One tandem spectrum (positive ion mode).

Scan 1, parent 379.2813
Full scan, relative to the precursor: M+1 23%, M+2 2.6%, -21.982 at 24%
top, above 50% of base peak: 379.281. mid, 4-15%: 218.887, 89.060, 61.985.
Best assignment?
Best ion formula, uncertain: C21H40NaO4+. It comes off at 15.0 min. CE 30.

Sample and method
MS platform: Thermo Scientific Q Exactive Plus
Accession: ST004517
